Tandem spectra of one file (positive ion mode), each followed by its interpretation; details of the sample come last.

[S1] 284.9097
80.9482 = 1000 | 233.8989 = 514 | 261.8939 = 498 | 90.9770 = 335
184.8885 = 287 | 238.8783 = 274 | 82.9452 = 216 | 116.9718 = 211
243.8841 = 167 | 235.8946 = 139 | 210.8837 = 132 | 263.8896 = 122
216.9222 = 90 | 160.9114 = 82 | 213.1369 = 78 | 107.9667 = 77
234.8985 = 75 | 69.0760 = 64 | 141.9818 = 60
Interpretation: Reads as inorganic or metal-containing ion. (p = 0.80). Retention 429 s.

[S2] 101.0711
59.0610 = 1000 "C2H7N2+ loss of C2H2O" | 60.0450 = 113 "C2H6NO+ loss of C2H3N" | 101.0711 = 51 "C4H9N2O+ (precursor)"
Interpretation: Likely formula C4H8N2O ([M+H]+, ion C4H9N2O+). Likely class: Carboxylic acids and derivatives. (p = 0.82). Retention 422 s.
Chance of each structure for C4H8N2O [M+H]+: N-(1-aminoethylidene)acetamide, CC(=O)N=C(C)N (20%); N-(methyliminomethyl)acetamide, CN=CNC(C)=O (5%); something else (75%)

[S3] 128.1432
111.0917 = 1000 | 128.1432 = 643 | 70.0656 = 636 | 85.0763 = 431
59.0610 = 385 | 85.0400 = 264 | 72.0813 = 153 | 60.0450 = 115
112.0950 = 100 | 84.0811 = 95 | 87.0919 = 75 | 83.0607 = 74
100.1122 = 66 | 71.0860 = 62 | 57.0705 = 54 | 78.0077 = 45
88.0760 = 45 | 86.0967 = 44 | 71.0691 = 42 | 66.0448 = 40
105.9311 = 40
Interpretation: Likely formula C8H17N ([M+H]+, ion C8H18N+). Much of the strong signal is not assigned to this ion. Retention 430 s.

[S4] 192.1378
119.0490 = 1000 "C8H7O+ from *C(=O)c1cccc(C)c1" | 192.1379 = 920 "C12H18NO+ (precursor)" | 135.0437 = 508 | 58.0658 = 129 "C3H8N+ loss of C9H10O"
176.0814 = 121 | 149.0597 = 106 | 133.0646 = 93 "C9H9O+ loss of C3H9N" | 110.0715 = 87
128.0189 = 76 | 151.0971 = 74 | 97.0358 = 74 | 189.8332 = 73
92.9255 = 63 | 70.0126 = 61 | 75.9531 = 58 | 69.9979 = 55
Interpretation: Likely DEET, CCN(CC)C(=O)c1cccc(C)c1 (C12H17NO, [M+H]+). (p = 0.84). Retention 425 s.
Chance of each structure for C12H17NO [M+H]+: DEET, CCN(CC)C(=O)c1cccc(C)c1 (84%); N,N-diethyl-4-methylbenzamide, CCN(CC)C(=O)c1ccc(C)cc1 (4%); something else (12%)

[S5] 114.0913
114.0914 = 1000 "C6H12NO+ (precursor)" | 72.0813 = 341 "C4H10N+ loss of C2H2O" | 73.0765 = 142 | 96.0810 = 139 "C6H10N+ loss of H2O"
70.0656 = 134 "C4H8N+ loss of C2H4O" | 97.0762 = 61 | 74.0969 = 53 | 83.0607 = 43
55.0549 = 40 "C4H7+ loss of C2H5NO" | 79.0546 = 38 "C6H7+ loss of H2O + NH3" | 56.0502 = 37 "C3H6N+ loss of C3H6O" | 59.0609 = 36
69.0452 = 33 | 69.0704 = 33 "C5H9+ loss of CH3NO" | 86.0605 = 25 "C4H8NO+ loss of C2H4" | 97.0653 = 23 "C6H9O+ loss of NH3"
68.0501 = 23 "C4H6N+ loss of C2H6O" | 78.0258 = 22 | 105.0555 = 22 | 90.0012 = 22
Interpretation: Likely formula C6H11NO ([M+H]+, ion C6H12NO+). (p = 0.74). Retention 435 s.

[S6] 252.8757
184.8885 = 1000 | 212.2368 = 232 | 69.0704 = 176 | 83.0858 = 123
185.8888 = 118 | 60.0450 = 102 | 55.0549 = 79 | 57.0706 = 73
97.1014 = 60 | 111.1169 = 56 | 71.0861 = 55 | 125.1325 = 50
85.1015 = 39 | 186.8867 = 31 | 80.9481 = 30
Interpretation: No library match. Formula: undetermined. Retention 422 s.

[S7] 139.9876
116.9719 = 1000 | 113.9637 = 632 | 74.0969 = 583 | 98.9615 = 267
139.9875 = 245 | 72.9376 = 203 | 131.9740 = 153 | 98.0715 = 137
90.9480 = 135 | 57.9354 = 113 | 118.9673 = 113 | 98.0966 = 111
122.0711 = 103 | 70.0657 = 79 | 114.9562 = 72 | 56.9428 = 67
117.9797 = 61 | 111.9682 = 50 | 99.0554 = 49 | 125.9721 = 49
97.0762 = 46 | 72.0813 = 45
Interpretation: Reads as inorganic or metal-containing ion. (p = 0.80). Retention 424 s.

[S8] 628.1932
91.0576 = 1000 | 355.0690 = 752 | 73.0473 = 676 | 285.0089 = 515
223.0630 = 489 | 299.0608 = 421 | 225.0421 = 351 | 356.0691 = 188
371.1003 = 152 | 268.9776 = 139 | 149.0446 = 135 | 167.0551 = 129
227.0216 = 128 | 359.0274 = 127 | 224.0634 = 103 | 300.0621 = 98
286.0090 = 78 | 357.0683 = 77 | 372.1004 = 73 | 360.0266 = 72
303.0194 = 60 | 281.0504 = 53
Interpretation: Reads as siloxane background ion. (p = 0.95). Retention 436 s.

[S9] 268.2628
90.9770 = 1000 | 268.2627 = 957 "C17H34NO+ (precursor)" | 69.0704 = 417 "C5H9+ loss of C12H25NO" | 226.2523 = 398 "C15H32N+ loss of C2H2O"
83.0860 = 391 "C6H11+ loss of C11H23NO" | 184.8887 = 296 | 97.1014 = 283 "C7H13+ loss of C10H21NO" | 60.0450 = 256 "C2H6NO+"
80.9483 = 219 | 158.9639 = 193 | 57.0705 = 193 "C4H9+" | 111.1168 = 158 "C8H15+ loss of C9H19NO"
55.0549 = 139 "C4H7+" | 71.0860 = 137 "C5H11+ loss of C12H23NO" | 200.8624 = 134 | 132.9871 = 108
95.0857 = 77 "C7H11+ loss of C10H23NO" | 109.1016 = 74 "C8H13+ loss of C9H21NO" | 193.8098 = 71 | 97.0550 = 68
177.0370 = 67 | 182.1718 = 67
Interpretation: Ion formula probably C17H34NO+. (p = 0.80). Retention 419 s.
Chance of each structure for C17H33NO [M+H]+: N-[(E)-pentadec-2-enyl]acetamide, CCCCCCCCCCCCC=CCNC(C)=O (37%); something else (63%)

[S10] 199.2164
128.1432 = 1000 "C8H18N+ loss of C4H9N" | 170.1773 = 492 | 90.9769 = 417 | 141.1382 = 271 "C8H17N2+ loss of C4H10"
131.9740 = 260 | 158.1534 = 251 | 74.0969 = 217 "C4H12N+ loss of C8H15N" | 62.9823 = 200
199.2163 = 98 "C12H27N2+ (precursor)" | 159.9689 = 70 | 115.9793 = 69 | 80.9482 = 55
171.1808 = 55 | 177.9796 = 54 | 128.9507 = 51 | 148.9765 = 45
142.1416 = 43 | 81.0702 = 39 | 100.0760 = 38 | 146.9612 = 36
131.8217 = 36 | 102.0913 = 36
Interpretation: Ion formula probably C12H27N2+. This scan alone may not settle the call. (p = 0.78). Retention 425 s.

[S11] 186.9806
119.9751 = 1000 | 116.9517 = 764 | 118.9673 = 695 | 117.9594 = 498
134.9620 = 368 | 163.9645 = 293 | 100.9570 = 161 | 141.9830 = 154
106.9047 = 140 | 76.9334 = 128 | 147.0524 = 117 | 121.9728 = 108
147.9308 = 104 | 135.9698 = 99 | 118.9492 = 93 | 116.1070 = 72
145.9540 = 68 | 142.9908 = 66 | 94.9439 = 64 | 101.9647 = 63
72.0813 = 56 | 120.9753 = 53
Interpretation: Reads as inorganic or metal-containing ion. (p = 0.80). Retention 423 s.

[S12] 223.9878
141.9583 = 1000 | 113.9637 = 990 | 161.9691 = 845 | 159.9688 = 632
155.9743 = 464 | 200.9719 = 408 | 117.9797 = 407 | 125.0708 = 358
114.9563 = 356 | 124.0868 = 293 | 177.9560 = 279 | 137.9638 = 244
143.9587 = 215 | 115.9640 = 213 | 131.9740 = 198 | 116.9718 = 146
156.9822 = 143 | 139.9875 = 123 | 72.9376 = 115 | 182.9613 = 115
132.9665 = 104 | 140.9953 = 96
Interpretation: Reads as inorganic or metal-containing ion. (p = 0.80). Retention 423 s.

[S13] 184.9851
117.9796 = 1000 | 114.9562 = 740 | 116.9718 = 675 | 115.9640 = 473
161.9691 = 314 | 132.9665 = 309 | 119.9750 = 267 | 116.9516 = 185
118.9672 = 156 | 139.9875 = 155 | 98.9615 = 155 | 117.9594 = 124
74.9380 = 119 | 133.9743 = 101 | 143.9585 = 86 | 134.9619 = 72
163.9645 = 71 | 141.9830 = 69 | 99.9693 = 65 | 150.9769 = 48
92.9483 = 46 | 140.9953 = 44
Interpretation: Reads as inorganic or metal-containing ion. (p = 0.80). Retention 432 s.

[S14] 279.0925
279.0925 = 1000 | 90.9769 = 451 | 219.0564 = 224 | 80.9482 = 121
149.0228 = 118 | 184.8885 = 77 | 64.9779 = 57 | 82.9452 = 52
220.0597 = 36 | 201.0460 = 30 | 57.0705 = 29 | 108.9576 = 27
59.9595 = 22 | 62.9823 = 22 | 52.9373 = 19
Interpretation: Ion formula probably C18H16OP+. This scan alone may not settle the call. Retention 428 s.

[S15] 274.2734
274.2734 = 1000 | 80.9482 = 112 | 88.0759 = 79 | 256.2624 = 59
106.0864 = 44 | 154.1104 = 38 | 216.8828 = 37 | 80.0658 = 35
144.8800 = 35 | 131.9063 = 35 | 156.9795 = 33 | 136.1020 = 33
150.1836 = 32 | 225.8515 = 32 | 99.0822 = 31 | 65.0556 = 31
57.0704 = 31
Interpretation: Composition C16H36NO2+; not identified further. Retention 423 s.

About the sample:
Instrument: Q Exactive
Run type: blank
Study: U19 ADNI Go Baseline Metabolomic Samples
